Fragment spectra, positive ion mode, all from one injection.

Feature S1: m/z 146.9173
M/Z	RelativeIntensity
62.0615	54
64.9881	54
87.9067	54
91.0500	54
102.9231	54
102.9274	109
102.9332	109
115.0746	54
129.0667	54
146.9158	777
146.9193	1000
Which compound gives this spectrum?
Reads as inorganic or metal-containing ion. Confidence 0.65. RT 0.9 min.

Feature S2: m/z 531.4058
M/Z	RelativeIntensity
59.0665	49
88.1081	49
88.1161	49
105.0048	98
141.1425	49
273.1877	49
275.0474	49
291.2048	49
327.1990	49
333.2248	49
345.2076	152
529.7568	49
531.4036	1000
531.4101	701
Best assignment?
Tentative composition C30H59O5S+. This scan alone may not settle the call. RT 7.3 min.

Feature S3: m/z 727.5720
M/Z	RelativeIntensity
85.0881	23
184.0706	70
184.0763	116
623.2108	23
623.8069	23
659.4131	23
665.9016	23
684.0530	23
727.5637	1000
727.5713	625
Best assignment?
Likely formula C41H79N2O6P ([M+H]+, ion C41H80N2O6P+). RT 7.9 min.

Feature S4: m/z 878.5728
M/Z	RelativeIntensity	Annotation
601.5000	276
601.5070	443
601.5243	551	C39H69O4+
601.5381	330
861.5274	276
861.5647	276
878.5641	892	precursor
878.5724	1000	precursor
Best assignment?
Tentative composition C50H82NNaO8P+. This ion alone may not settle the call. Confidence 0.67. RT 7.8 min.

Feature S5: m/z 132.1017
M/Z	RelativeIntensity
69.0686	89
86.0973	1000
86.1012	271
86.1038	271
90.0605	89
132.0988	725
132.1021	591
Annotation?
Likely formula C6H13NO2 ([M+H]+, ion C6H14NO2+). RT 0.7 min.

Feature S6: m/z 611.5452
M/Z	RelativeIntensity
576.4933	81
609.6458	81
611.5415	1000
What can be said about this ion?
Tentative composition C37H72NO5+. What was isolated is the M+1 isotope of that ion. Confidence 0.66. RT 13.1 min.

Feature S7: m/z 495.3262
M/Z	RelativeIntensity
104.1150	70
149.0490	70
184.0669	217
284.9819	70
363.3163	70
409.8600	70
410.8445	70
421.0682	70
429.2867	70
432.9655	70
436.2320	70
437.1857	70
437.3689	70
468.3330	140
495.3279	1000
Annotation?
Tentative composition C24H49NO7P+. What was isolated is the M+1 isotope of that ion. RT 2.0 min.

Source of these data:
Species: Homo sapiens
Preparation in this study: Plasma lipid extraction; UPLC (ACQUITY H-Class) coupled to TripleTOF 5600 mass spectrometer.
Material: plasma
Clinical group: cervical intraepithelial neoplasia grade 2/3
Data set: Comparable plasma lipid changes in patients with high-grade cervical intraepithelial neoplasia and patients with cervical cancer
